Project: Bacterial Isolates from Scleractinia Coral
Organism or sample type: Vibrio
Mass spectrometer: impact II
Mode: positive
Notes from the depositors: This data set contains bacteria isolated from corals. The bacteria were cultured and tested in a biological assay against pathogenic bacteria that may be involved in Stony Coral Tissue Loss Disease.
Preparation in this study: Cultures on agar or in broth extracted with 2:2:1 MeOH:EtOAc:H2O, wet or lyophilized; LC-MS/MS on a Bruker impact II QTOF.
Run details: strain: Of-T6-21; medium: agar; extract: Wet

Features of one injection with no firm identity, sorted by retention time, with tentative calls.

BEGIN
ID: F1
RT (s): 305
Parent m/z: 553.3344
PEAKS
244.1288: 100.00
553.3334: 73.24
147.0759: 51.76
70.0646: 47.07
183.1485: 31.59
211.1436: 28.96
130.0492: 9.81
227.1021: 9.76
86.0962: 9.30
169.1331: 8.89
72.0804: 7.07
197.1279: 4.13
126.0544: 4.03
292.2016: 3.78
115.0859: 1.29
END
[M+H]+ of C26H44N6O7; a weak lead is CC(C)CC(N)C(=O)N1CCCC1C(=O)NC(C(=O)N1CCCC1C(=O)NC(CCC(N)=O)C(=O)O)C(C)C or something close to it.
Assigned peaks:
- 553.3334: precursor
- 244.1288: C10H18N3O4+
- 227.1021: C10H15N2O4+
- 211.1436: C11H19N2O2+
- 197.1279: C10H17N2O2+
- 183.1485: C10H19N2O+
- 169.1331: C9H17N2O+
- 147.0759: C5H11N2O3+
- 130.0492: C5H8NO3+
- 126.0544: C6H8NO2+
- 86.0962: C5H12N+
- 72.0804: C4H10N+
- 70.0646: C4H8N+
Candidates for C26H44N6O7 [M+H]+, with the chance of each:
- CC(C)CC(N)C(=O)N1CCCC1C(=O)NC(C(=O)N1CCCC1C(=O)NC(CCC(N)=O)C(=O)O)C(C)C 55%
- other 45%

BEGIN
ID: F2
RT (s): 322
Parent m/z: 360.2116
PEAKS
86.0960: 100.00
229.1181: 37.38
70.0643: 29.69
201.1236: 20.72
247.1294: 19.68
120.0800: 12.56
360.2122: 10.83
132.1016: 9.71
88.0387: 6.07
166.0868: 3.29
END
[M+H]+ of C16H29N3O6; a weak lead is Leu-Asp-Ile, CCC(C)C(NC(=O)C(CC(=O)O)NC(=O)C(N)CC(C)C)C(=O)O or something close to it.
Assigned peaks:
- 360.2122: precursor
- 247.1294: C10H19N2O5+
- 229.1181: C10H17N2O4+
- 201.1236: C9H17N2O3+
- 132.1016: C6H14NO2+
- 120.0800: C8H10N+
- 88.0387: C3H6NO2+
- 86.0960: C5H12N+
- 70.0643: C4H8N+
Candidates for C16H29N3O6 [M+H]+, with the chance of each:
- Ile-Asp-Ile, CCC(C)C(N)C(=O)NC(CC(=O)O)C(=O)NC(C(=O)O)C(C)CC 13%
- Leu-Asp-Ile, CCC(C)C(NC(=O)C(CC(=O)O)NC(=O)C(N)CC(C)C)C(=O)O 8%
- Ile-Asp-Leu, CCC(C)C(N)C(=O)NC(CC(=O)O)C(=O)NC(CC(C)C)C(=O)O 6%
- Leu-Asp-Leu, CC(C)CC(N)C(=O)NC(CC(=O)O)C(=O)NC(CC(C)C)C(=O)O 6%
- other 67%

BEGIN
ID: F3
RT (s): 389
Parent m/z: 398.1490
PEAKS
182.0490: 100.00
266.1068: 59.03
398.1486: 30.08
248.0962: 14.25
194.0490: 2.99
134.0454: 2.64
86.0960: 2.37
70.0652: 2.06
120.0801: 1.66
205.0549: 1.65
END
Tentatively 2-Methylthioribosyl-trans-zeatin, CSc1nc(NCC=C(C)CO)c2ncn(C3OC(CO)C(O)C3O)c2n1 (C16H23N5O5S, [M+H]+).
Assigned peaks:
- 398.1486: precursor
- 266.1068: C11H16N5OS+
- 248.0962: C11H14N5S+
- 182.0490: C6H8N5S+
Candidates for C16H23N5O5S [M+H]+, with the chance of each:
- 2-Methylthioribosyl-trans-zeatin, CSc1nc(NCC=C(C)CO)c2ncn(C3OC(CO)C(O)C3O)c2n1 70%
- other 30%

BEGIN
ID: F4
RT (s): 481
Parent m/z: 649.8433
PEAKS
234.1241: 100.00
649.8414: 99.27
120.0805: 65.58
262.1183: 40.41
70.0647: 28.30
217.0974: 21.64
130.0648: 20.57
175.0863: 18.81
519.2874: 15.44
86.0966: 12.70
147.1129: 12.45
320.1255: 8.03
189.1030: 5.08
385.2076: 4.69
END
Low-mass fragments fit 130.0648 C9H8N+, 120.0805 C8H10N+, 86.0966 C5H12N+, 70.0647 C4H8N+. Commonly read as 130.0648 (indole methylene), 120.0805 (phenylalanine immonium), 70.0647 (proline immonium), though other structures fit. Formula: undetermined. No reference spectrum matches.

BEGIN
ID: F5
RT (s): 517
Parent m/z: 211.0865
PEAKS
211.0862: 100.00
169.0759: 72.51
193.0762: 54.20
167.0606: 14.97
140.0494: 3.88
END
Tentatively 1-acetyl beta carboline, CC(=O)c1nccc2c1[nH]c1ccccc12 (C13H10N2O, [M+H]+).
Assigned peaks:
- 211.0862: precursor
- 193.0762: C13H9N2+ (H2O lost)
- 169.0759: C11H9N2+ (C2H2O lost)
- 167.0606: C11H7N2+ (C2H4O lost)
- 140.0494: C10H6N+ (C3H5NO lost)
Candidates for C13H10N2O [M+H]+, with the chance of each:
- 1-acetyl beta carboline, CC(=O)c1nccc2c1[nH]c1ccccc12 57%
- 1-(9H-pyrido[3,4-b]indol-3-yl)ethanone, CC(=O)c1cc2c(cn1)[nH]c1ccccc12 4%
- other 39%

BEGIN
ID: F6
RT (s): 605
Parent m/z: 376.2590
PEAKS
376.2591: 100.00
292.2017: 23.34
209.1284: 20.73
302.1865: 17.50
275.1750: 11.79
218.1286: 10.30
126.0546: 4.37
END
Tentatively CC(C)(C)C(=O)Nc1cc(NC(=O)C(C)(C)C)cc(NC(=O)C(C)(C)C)c1 (C21H33N3O3, [M+H]+). Class: Benzene and substituted derivatives.
Assigned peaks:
- 376.2591: precursor
- 302.1865: C17H24N3O2+ (C4H10O lost)
- 292.2017: C16H26N3O2+ (C5H8O lost)
- 275.1750: C16H23N2O2+
- 218.1286: C12H16N3O+
- 209.1284: C11H17N2O2+
- 126.0546: C6H8NO2+
Candidates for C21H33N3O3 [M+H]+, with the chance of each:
- CC(C)(C)C(=O)Nc1cc(NC(=O)C(C)(C)C)cc(NC(=O)C(C)(C)C)c1 68%
- other 32%

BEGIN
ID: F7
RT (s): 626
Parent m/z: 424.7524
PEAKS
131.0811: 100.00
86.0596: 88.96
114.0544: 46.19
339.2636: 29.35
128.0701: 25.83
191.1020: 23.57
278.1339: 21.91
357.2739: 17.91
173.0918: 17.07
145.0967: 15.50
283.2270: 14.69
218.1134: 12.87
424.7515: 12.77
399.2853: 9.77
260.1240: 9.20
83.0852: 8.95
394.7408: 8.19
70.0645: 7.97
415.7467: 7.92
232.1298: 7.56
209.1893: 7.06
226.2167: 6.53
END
Low-mass fragments fit 173.0918 C7H13N2O3+, 145.0967 C6H13N2O2+, 131.0811 C5H11N2O2+, 114.0544 C5H8NO2+, 86.0596 C4H8NO+, 83.0852 C6H11+, 70.0645 C4H8N+. Formula: undetermined. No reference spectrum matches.

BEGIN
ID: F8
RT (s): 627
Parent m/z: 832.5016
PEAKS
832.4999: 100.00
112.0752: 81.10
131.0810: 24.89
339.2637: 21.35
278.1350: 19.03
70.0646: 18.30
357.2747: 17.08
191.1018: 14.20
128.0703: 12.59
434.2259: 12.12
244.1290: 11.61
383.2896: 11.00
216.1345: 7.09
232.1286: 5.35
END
[M+H]+ of C38H69N7O13; a weak lead is CCCCCCCCCCCCCC(=O)NC(CCCN(O)C(C)=O)C(=O)NC(CCCN(O)C(C)=O)C(=O)NC(CO)C(=O)NC(CCCN(O)C(C)=O)C(=O)O or something close to it. Class: Carboxylic acids and derivatives.
Assigned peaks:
- 832.4999: precursor
- 339.2637: C19H35N2O3+
- 232.1286: C9H18N3O4+
- 216.1345: C9H18N3O3+
- 191.1018: C7H15N2O4+
- 131.0810: C5H11N2O2+
- 128.0703: C6H10NO2+
- 112.0752: C6H10NO+
- 70.0646: C4H8N+
Candidates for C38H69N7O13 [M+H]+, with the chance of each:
- CCCCCCCCCCCCCC(=O)NC(CCCN(O)C(C)=O)C(=O)NC(CCCN(O)C(C)=O)C(=O)NC(CO)C(=O)NC(CCCN(O)C(C)=O)C(=O)O 56%
- other 44%

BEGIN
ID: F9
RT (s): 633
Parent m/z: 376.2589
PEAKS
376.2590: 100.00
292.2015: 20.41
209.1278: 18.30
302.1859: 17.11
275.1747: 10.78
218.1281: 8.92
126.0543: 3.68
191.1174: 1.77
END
Tentatively CC(C)(C)C(=O)Nc1cc(NC(=O)C(C)(C)C)cc(NC(=O)C(C)(C)C)c1 (C21H33N3O3, [M+H]+). Class: Benzene and substituted derivatives.
Assigned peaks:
- 376.2590: precursor
- 302.1859: C17H24N3O2+ (C4H10O lost)
- 292.2015: C16H26N3O2+ (C5H8O lost)
- 275.1747: C16H23N2O2+
- 218.1281: C12H16N3O+
- 209.1278: C11H17N2O2+
- 191.1174: C11H15N2O+
- 126.0543: C6H8NO2+
Candidates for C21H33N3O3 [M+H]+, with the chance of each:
- CC(C)(C)C(=O)Nc1cc(NC(=O)C(C)(C)C)cc(NC(=O)C(C)(C)C)c1 69%
- other 31%

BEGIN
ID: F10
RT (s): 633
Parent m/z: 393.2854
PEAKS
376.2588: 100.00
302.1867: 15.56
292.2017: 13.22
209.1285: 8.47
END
Tentatively CC(C)(C)C(=O)Nc1cc(NC(=O)C(C)(C)C)cc(NC(=O)C(C)(C)C)c1 (C21H33N3O3, [M+NH4]+). Class: Benzene and substituted derivatives.
Assigned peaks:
- 376.2588: C21H34N3O3+ (NH3 lost)
- 302.1867: C19H26O3+•
- 292.2017: C16H26N3O2+
- 209.1285: C11H17N2O2+
Candidates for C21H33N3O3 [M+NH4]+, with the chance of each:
- CC(C)(C)C(=O)Nc1cc(NC(=O)C(C)(C)C)cc(NC(=O)C(C)(C)C)c1 65%
- N-[3,5-bis(2-methylbutanoylamino)phenyl]-2-methylbutanamide, CCC(C)C(=O)Nc1cc(NC(=O)C(C)CC)cc(NC(=O)C(C)CC)c1 5%
- other 30%

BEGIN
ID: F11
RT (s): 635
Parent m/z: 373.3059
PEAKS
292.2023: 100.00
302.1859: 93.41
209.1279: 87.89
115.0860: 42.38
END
Composition C20H41N2O4+; not identified further. This scan alone may not settle the call. Much of the strong signal is not assigned to this ion.

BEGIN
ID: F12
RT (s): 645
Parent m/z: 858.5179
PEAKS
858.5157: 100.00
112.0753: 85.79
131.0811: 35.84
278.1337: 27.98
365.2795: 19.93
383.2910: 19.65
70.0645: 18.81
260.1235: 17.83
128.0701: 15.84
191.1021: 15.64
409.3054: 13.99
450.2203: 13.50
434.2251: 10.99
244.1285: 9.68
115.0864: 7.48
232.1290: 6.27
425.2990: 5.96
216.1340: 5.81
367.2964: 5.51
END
Ion formula probably C40H72N7O13+.
Assigned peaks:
- 858.5157: precursor
- 365.2795: C21H37N2O3+
- 278.1337: C10H20N3O6+
- 244.1285: C10H18N3O4+
- 216.1340: C9H18N3O3+
- 191.1021: C7H15N2O4+
- 131.0811: C5H11N2O2+
- 128.0701: C6H10NO2+
- 115.0864: C5H11N2O+
- 112.0753: C6H10NO+
- 70.0645: C4H8N+

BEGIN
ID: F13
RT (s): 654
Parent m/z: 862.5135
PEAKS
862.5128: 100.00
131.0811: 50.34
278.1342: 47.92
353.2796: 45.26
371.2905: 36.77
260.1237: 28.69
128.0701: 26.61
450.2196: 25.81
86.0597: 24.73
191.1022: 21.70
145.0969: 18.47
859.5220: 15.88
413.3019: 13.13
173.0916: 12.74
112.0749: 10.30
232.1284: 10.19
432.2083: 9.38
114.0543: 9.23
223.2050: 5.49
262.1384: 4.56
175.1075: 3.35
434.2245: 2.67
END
Ion C39H72N7O14+, likely [M+H]+ of C39H71N7O14; structure open.
Assigned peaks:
- 862.5128: precursor
- 434.2245: C17H32N5O8+
- 353.2796: C20H37N2O3+
- 262.1384: C10H20N3O5+
- 232.1284: C9H18N3O4+
- 223.2050: C15H27O+
- 191.1022: C7H15N2O4+
- 175.1075: C7H15N2O3+
- 173.0916: C7H13N2O3+
- 145.0969: C6H13N2O2+
- 131.0811: C5H11N2O2+
- 128.0701: C6H10NO2+
- 114.0543: C5H8NO2+
- 112.0749: C6H10NO+
- 86.0597: C4H8NO+
Candidates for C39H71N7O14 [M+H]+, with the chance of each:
- CCCCCCCCCCCCC(O)CC(=O)NC(CCCN(O)C(C)=O)C(=O)NC(CCCN(O)C(C)=O)C(=O)NC(CO)C(=O)NC(CCCN(O)C(C)=O)C(=O)O (in silico) 15%
- other 85%

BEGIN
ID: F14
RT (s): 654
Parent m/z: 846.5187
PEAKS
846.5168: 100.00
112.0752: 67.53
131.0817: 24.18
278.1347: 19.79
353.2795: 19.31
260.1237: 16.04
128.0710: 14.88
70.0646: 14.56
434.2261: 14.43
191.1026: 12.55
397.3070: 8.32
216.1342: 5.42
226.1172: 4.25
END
Low-mass fragments fit 128.0710 C6H10NO2+, 70.0646 C4H8N+. Commonly read as 70.0646 (proline immonium), though other structures fit. Formula: undetermined. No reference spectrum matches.

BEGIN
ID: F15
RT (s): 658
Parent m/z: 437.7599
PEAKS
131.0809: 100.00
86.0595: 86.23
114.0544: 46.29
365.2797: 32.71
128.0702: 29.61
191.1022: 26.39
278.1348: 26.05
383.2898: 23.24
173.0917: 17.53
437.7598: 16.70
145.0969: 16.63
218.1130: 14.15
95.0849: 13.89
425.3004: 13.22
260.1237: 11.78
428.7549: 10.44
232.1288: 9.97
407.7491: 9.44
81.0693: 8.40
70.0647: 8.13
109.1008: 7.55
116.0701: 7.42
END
Low-mass fragments fit 173.0917 C7H13N2O3+, 145.0969 C6H13N2O2+, 131.0809 C5H11N2O2+, 128.0702 C6H10NO2+, 116.0701 C5H10NO2+, 114.0544 C5H8NO2+, 109.1008 C8H13+, 95.0849 C7H11+, 86.0595 C4H8NO+, 81.0693 C6H9+, 70.0647 C4H8N+. Formula: undetermined. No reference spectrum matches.

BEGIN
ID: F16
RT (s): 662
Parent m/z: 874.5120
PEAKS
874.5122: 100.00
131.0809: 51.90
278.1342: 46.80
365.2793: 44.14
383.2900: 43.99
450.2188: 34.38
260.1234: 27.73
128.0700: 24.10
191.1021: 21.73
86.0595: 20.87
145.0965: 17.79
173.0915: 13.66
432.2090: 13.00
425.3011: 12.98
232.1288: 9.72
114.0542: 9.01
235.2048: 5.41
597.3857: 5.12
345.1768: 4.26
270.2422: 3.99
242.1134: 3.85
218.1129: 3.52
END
Ion formula probably C40H72N7O14+.
Assigned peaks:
- 874.5122: precursor
- 365.2793: C21H37N2O3+
- 345.1768: C14H25N4O6+
- 270.2422: C16H32NO2+
- 235.2048: C16H27O+
- 218.1129: C8H16N3O4+
- 191.1021: C7H15N2O4+
- 173.0915: C7H13N2O3+
- 145.0965: C6H13N2O2+
- 131.0809: C5H11N2O2+
- 128.0700: C6H10NO2+
- 114.0542: C5H8NO2+
- 86.0595: C4H8NO+
Candidates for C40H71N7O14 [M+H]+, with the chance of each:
- CCCCCCC=CCCCCCC(O)CC(=O)NC(CCCN(O)C(C)=O)C(=O)NC(CCCN(O)C(C)=O)C(=O)NC(CO)C(=O)NC(CCCN(O)C(C)=O)C(=O)O (in silico) 12%
- other 88%

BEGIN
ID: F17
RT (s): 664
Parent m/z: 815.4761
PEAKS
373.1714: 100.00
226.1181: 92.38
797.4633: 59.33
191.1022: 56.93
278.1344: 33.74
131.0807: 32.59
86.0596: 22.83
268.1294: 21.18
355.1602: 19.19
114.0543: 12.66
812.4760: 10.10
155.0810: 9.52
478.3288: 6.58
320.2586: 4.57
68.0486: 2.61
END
Ion formula probably C38H67N6O13+. Another ion of the same compound would help confirm this.
Assigned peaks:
- 797.4633: C38H65N6O12+ (H2O lost)
- 373.1714: C15H25N4O7+
- 320.2586: C20H34NO2+
- 278.1344: C10H20N3O6+
- 268.1294: C12H18N3O4+
- 226.1181: C10H16N3O3+
- 191.1022: C7H15N2O4+
- 155.0810: C7H11N2O2+
- 131.0807: C5H11N2O2+
- 114.0543: C5H8NO2+
- 86.0596: C4H8NO+

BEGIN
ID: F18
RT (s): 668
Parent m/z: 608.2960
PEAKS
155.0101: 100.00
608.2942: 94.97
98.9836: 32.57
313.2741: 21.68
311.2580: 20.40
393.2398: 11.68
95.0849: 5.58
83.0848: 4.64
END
Low-mass fragments fit 95.0849 C7H11+. Candidate ion formulas, none certain: C31H47NO9P+, score 0.12. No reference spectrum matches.

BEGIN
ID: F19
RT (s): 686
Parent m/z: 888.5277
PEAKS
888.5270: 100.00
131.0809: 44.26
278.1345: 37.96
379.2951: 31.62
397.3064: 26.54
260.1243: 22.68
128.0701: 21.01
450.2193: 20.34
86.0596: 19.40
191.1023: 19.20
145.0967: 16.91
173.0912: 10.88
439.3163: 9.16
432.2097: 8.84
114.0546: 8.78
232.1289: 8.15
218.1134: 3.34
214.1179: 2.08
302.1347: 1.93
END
Ion formula probably C41H74N7O14+.
Assigned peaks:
- 888.5270: precursor
- 379.2951: C22H39N2O3+
- 214.1179: C9H16N3O3+
- 191.1023: C7H15N2O4+
- 173.0912: C7H13N2O3+
- 145.0967: C6H13N2O2+
- 131.0809: C5H11N2O2+
- 128.0701: C6H10NO2+
- 114.0546: C5H8NO2+
- 86.0596: C4H8NO+

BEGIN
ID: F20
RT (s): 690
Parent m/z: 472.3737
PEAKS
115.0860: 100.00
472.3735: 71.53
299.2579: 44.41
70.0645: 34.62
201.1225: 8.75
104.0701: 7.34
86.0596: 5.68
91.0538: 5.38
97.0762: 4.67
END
Ion C25H50N3O5+, likely [M+H]+ of C25H49N3O5; structure open.
Assigned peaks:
- 472.3735: precursor
- 299.2579: C18H35O3+
- 201.1225: C9H17N2O3+
- 115.0860: C5H11N2O+
- 104.0701: C4H10NO2+
- 97.0762: C5H9N2+
- 91.0538: C7H7+
- 86.0596: C4H8NO+
- 70.0645: C4H8N+
Candidates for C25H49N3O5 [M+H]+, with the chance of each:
- CCCCCCCCCCCCCC(O)CC(=O)NC(CCCN)C(=O)NCCCC(=O)O (in silico) 15%
- other 85%

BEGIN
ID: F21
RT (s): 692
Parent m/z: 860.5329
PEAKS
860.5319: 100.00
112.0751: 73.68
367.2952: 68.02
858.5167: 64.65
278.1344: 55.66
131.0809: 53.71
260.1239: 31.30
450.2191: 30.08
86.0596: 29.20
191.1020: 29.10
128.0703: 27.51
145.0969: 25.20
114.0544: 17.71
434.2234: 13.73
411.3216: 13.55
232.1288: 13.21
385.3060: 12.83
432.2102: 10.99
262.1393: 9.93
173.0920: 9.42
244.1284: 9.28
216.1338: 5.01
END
Low-mass fragments fit 145.0969 C6H13N2O2+, 131.0809 C5H11N2O2+, 128.0703 C6H10NO2+, 114.0544 C5H8NO2+, 86.0596 C4H8NO+. Formula: undetermined. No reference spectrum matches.

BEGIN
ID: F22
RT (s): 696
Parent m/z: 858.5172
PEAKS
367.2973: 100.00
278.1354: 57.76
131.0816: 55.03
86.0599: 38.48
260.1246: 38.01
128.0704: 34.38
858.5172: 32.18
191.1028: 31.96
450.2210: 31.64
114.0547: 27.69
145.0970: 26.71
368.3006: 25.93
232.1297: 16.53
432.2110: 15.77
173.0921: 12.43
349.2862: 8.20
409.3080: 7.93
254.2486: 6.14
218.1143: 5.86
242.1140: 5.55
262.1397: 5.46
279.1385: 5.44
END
Ion formula probably C40H72N7O13+. Class: Carboxylic acids and derivatives.
Assigned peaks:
- 858.5172: precursor
- 349.2862: C26H37+
- 278.1354: C11H16N7O2+
- 218.1143: C9H12N7+
- 173.0921: C7H13N2O3+
- 145.0970: C6H13N2O2+
- 131.0816: C5H11N2O2+
- 128.0704: C6H10NO2+
- 114.0547: C5H8NO2+
- 86.0599: C4H8NO+
